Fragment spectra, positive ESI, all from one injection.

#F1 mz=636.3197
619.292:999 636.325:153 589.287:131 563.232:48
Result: Neutral losses: NH3 to 619.292. Candidate ion formulas, none certain: C33H50NO9S+ 0.45. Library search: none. It comes off at 4.4 min.

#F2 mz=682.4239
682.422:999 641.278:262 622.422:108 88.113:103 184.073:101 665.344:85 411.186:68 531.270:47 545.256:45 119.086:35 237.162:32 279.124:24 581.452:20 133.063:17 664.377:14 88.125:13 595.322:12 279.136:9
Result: Fragments with one fitting formula: 119.086 C9H11+, 88.113 C5H14N+. Formula: undetermined. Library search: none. It comes off at 4.4 min.

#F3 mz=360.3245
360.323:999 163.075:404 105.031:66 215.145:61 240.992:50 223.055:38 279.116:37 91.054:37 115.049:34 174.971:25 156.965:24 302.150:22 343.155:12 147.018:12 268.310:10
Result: Tentative composition C22H43NNaO+. This ion alone may not settle the call. It comes off at 4.6 min.

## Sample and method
Preparation in this study: Serum lipid extraction.
Sample: run type: pooled QC; method: LC-QTOF positive mode
Study: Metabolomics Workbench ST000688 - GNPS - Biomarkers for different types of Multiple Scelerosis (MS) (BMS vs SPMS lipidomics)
